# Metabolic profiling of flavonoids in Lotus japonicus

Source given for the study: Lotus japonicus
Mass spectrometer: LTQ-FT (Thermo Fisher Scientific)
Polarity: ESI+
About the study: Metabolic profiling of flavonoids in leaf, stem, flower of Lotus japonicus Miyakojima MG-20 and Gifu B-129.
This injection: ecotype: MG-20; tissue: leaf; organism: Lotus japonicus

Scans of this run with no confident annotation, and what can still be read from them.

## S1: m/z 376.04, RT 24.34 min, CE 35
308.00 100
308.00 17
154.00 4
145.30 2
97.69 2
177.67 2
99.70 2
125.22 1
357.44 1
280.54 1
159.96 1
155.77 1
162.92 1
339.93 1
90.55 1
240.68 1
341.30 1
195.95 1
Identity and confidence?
Prochloraz, CCCN(CCOc1c(Cl)cc(Cl)cc1Cl)C(=O)n1ccnc1; C15H16Cl3N3O2, [M+H]+. No standard was run. This scan alone may not settle the call. (p = 0.91).
Chance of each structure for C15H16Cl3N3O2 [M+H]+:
Prochloraz, CCCN(CCOc1c(Cl)cc(Cl)cc1Cl)C(=O)n1ccnc1 (0.91)
something else (0.09)

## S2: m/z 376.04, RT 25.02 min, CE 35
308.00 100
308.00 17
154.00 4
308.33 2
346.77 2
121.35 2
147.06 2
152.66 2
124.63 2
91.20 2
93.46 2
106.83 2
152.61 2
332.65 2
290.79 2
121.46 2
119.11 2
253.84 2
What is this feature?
Best ion formula, uncertain: C15H17Cl3N3O2+. The call may need more than this one scan. (p = 0.64).
Chance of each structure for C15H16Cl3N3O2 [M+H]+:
Prochloraz, CCCN(CCOc1c(Cl)cc(Cl)cc1Cl)C(=O)n1ccnc1 (0.40)
something else (0.60)

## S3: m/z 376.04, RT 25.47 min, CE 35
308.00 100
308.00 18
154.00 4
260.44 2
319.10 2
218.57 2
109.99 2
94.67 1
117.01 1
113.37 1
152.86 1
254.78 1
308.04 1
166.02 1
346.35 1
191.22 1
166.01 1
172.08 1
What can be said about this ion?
Prochloraz, CCCN(CCOc1c(Cl)cc(Cl)cc1Cl)C(=O)n1ccnc1; C15H16Cl3N3O2, [M+H]+. No standard was run. This scan alone may not settle the call. (p = 0.91).
Chance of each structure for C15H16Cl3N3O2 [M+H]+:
Prochloraz, CCCN(CCOc1c(Cl)cc(Cl)cc1Cl)C(=O)n1ccnc1 (0.91)
something else (0.09)

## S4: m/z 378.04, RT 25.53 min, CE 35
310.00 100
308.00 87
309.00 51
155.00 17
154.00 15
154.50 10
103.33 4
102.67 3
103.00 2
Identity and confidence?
Best ion formula, uncertain: C15H17Cl3N3O2+. What was isolated is the M+2 isotope of that ion.

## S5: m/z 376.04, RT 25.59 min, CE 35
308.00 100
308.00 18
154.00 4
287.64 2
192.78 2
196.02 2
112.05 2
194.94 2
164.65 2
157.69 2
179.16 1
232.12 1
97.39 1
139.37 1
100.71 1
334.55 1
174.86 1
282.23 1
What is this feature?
Prochloraz, CCCN(CCOc1c(Cl)cc(Cl)cc1Cl)C(=O)n1ccnc1; C15H16Cl3N3O2, [M+H]+. No standard was run. This scan alone may not settle the call. (p = 0.91).
Chance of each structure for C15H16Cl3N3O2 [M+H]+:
Prochloraz, CCCN(CCOc1c(Cl)cc(Cl)cc1Cl)C(=O)n1ccnc1 (0.91)
something else (0.09)

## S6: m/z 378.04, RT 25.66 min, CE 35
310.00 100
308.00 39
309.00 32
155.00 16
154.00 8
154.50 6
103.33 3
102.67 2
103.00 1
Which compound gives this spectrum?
Best ion formula, uncertain: C15H17Cl3N3O2+. What was isolated is the M+2 isotope of that ion.

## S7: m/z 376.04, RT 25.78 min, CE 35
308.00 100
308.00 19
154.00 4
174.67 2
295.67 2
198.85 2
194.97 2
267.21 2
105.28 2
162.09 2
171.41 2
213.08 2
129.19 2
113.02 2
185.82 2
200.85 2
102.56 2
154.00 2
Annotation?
Prochloraz, CCCN(CCOc1c(Cl)cc(Cl)cc1Cl)C(=O)n1ccnc1; C15H16Cl3N3O2, [M+H]+. No standard was run. This scan alone may not settle the call. (p = 0.91).
Chance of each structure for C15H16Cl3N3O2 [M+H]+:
Prochloraz, CCCN(CCOc1c(Cl)cc(Cl)cc1Cl)C(=O)n1ccnc1 (0.91)
something else (0.09)

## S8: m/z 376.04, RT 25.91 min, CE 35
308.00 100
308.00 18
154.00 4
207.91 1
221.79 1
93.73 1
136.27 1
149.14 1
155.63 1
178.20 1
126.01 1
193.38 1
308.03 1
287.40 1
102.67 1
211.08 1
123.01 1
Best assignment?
Prochloraz, CCCN(CCOc1c(Cl)cc(Cl)cc1Cl)C(=O)n1ccnc1; C15H16Cl3N3O2, [M+H]+. No standard was run. This scan alone may not settle the call. (p = 0.91).
Chance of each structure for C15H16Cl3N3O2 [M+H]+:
Prochloraz, CCCN(CCOc1c(Cl)cc(Cl)cc1Cl)C(=O)n1ccnc1 (0.91)
something else (0.09)

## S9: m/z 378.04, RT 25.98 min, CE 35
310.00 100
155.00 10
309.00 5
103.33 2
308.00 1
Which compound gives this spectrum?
Best ion formula, uncertain: C15H17Cl3N3O2+. What was isolated is the M+2 isotope of that ion.

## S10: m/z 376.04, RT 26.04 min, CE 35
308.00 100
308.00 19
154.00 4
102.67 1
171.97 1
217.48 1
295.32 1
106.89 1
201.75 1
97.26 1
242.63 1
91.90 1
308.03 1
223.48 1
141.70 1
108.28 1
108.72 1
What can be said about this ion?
Prochloraz, CCCN(CCOc1c(Cl)cc(Cl)cc1Cl)C(=O)n1ccnc1; C15H16Cl3N3O2, [M+H]+. No standard was run. This scan alone may not settle the call. (p = 0.91).
Chance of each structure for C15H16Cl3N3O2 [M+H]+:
Prochloraz, CCCN(CCOc1c(Cl)cc(Cl)cc1Cl)C(=O)n1ccnc1 (0.91)
something else (0.09)

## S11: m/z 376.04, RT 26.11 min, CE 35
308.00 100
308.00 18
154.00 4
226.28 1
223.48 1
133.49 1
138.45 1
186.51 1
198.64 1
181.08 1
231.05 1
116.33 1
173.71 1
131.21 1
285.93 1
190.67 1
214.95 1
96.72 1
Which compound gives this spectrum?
Prochloraz, CCCN(CCOc1c(Cl)cc(Cl)cc1Cl)C(=O)n1ccnc1; C15H16Cl3N3O2, [M+H]+. No standard was run. This scan alone may not settle the call. (p = 0.91).
Chance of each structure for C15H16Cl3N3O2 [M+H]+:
Prochloraz, CCCN(CCOc1c(Cl)cc(Cl)cc1Cl)C(=O)n1ccnc1 (0.91)
something else (0.09)

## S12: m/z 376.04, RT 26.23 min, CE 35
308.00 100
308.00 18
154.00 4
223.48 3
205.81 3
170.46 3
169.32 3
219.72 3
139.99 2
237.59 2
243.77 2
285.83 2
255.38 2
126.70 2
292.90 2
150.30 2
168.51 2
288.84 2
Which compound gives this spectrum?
Prochloraz, CCCN(CCOc1c(Cl)cc(Cl)cc1Cl)C(=O)n1ccnc1; C15H16Cl3N3O2, [M+H]+. No standard was run. This scan alone may not settle the call. (p = 0.91).
Chance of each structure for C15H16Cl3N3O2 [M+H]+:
Prochloraz, CCCN(CCOc1c(Cl)cc(Cl)cc1Cl)C(=O)n1ccnc1 (0.91)
something else (0.09)

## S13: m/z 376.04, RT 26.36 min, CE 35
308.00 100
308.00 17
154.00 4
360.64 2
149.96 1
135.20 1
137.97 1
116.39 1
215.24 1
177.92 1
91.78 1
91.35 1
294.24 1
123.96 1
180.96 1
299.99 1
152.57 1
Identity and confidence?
Prochloraz, CCCN(CCOc1c(Cl)cc(Cl)cc1Cl)C(=O)n1ccnc1; C15H16Cl3N3O2, [M+H]+. No standard was run. This scan alone may not settle the call. (p = 0.91).
Chance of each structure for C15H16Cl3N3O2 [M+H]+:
Prochloraz, CCCN(CCOc1c(Cl)cc(Cl)cc1Cl)C(=O)n1ccnc1 (0.91)
something else (0.09)

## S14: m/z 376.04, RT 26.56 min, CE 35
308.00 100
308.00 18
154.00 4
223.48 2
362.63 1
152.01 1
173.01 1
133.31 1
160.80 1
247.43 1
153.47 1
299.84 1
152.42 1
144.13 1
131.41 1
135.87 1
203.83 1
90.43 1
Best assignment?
Prochloraz, CCCN(CCOc1c(Cl)cc(Cl)cc1Cl)C(=O)n1ccnc1; C15H16Cl3N3O2, [M+H]+. No standard was run. This scan alone may not settle the call. (p = 0.91).
Chance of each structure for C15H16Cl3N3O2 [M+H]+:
Prochloraz, CCCN(CCOc1c(Cl)cc(Cl)cc1Cl)C(=O)n1ccnc1 (0.91)
something else (0.09)

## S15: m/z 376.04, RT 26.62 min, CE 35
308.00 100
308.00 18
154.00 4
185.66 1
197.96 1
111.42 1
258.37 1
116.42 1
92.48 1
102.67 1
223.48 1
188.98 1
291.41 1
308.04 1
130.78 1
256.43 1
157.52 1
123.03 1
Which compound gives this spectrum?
Prochloraz, CCCN(CCOc1c(Cl)cc(Cl)cc1Cl)C(=O)n1ccnc1; C15H16Cl3N3O2, [M+H]+. No standard was run. This scan alone may not settle the call. (p = 0.91).
Chance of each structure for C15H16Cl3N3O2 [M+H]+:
Prochloraz, CCCN(CCOc1c(Cl)cc(Cl)cc1Cl)C(=O)n1ccnc1 (0.91)
something else (0.09)

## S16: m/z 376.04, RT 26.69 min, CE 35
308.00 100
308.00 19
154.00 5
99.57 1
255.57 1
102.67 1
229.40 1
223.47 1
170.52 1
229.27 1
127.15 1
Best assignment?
Prochloraz, CCCN(CCOc1c(Cl)cc(Cl)cc1Cl)C(=O)n1ccnc1; C15H16Cl3N3O2, [M+H]+. No standard was run. This scan alone may not settle the call. (p = 0.91).
Chance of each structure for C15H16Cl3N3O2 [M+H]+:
Prochloraz, CCCN(CCOc1c(Cl)cc(Cl)cc1Cl)C(=O)n1ccnc1 (0.91)
something else (0.09)

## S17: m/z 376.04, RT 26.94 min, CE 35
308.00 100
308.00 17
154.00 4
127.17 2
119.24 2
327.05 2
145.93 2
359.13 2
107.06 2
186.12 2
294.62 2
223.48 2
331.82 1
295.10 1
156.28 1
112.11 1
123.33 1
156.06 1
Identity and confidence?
[M+H]+ of C15H16Cl3N3O2; a weak lead is Prochloraz, CCCN(CCOc1c(Cl)cc(Cl)cc1Cl)C(=O)n1ccnc1 or something close to it. The call may need more than this one scan. (p = 0.51).
Chance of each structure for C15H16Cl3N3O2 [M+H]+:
Prochloraz, CCCN(CCOc1c(Cl)cc(Cl)cc1Cl)C(=O)n1ccnc1 (0.40)
something else (0.60)

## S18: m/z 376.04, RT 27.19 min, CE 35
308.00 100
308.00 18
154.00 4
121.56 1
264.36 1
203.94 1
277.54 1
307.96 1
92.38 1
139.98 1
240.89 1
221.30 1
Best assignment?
Best ion formula, uncertain: C15H17Cl3N3O2+. The call may need more than this one scan. (p = 0.60).
Chance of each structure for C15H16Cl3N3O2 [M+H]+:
Prochloraz, CCCN(CCOc1c(Cl)cc(Cl)cc1Cl)C(=O)n1ccnc1 (0.40)
something else (0.60)

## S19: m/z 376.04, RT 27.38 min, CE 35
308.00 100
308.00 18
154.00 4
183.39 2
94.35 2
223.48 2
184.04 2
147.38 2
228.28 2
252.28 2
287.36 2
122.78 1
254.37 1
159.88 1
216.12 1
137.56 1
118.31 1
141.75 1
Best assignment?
Best ion formula, uncertain: C15H17Cl3N3O2+. The call may need more than this one scan. (p = 0.60).
Chance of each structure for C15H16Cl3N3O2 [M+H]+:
Prochloraz, CCCN(CCOc1c(Cl)cc(Cl)cc1Cl)C(=O)n1ccnc1 (0.40)
something else (0.60)

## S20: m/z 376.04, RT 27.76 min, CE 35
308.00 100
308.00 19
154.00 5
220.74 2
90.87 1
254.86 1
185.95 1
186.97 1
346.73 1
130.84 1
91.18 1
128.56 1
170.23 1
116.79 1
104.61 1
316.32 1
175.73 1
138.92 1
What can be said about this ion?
Best ion formula, uncertain: C15H17Cl3N3O2+. The call may need more than this one scan. (p = 0.51).
Chance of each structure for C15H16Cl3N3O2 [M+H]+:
Prochloraz, CCCN(CCOc1c(Cl)cc(Cl)cc1Cl)C(=O)n1ccnc1 (0.33)
something else (0.67)

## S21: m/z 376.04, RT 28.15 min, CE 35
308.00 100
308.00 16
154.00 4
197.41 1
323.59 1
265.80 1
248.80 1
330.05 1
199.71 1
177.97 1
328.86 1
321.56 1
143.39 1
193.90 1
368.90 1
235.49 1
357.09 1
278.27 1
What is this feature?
Prochloraz, CCCN(CCOc1c(Cl)cc(Cl)cc1Cl)C(=O)n1ccnc1; C15H16Cl3N3O2, [M+H]+. No standard was run. This scan alone may not settle the call. (p = 0.91).
Chance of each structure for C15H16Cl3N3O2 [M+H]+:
Prochloraz, CCCN(CCOc1c(Cl)cc(Cl)cc1Cl)C(=O)n1ccnc1 (0.91)
something else (0.09)

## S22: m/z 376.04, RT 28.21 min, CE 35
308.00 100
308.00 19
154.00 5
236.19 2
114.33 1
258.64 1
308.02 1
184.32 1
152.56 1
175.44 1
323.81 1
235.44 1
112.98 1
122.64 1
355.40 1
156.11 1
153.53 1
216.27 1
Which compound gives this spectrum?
Prochloraz, CCCN(CCOc1c(Cl)cc(Cl)cc1Cl)C(=O)n1ccnc1; C15H16Cl3N3O2, [M+H]+. No standard was run. This scan alone may not settle the call. (p = 0.91).
Chance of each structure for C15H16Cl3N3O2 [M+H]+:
Prochloraz, CCCN(CCOc1c(Cl)cc(Cl)cc1Cl)C(=O)n1ccnc1 (0.91)
something else (0.09)

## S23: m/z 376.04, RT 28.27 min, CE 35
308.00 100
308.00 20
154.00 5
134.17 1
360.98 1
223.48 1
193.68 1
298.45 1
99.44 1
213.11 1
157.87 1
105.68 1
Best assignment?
Prochloraz, CCCN(CCOc1c(Cl)cc(Cl)cc1Cl)C(=O)n1ccnc1; C15H16Cl3N3O2, [M+H]+. No standard was run. This scan alone may not settle the call. (p = 0.91).
Chance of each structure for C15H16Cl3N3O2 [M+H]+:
Prochloraz, CCCN(CCOc1c(Cl)cc(Cl)cc1Cl)C(=O)n1ccnc1 (0.91)
something else (0.09)

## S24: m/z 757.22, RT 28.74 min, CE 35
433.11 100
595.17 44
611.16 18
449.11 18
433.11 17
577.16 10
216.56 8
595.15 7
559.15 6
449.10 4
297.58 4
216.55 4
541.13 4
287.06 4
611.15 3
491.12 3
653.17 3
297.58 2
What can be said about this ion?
The ion is C33H41O20+. This scan alone may not settle the call. (p = 0.92)

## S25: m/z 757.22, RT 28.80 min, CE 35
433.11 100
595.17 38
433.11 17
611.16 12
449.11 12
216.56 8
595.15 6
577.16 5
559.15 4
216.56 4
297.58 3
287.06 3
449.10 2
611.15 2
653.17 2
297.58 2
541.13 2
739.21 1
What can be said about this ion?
The ion is C33H41O20+. This scan alone may not settle the call. (p = 0.92)
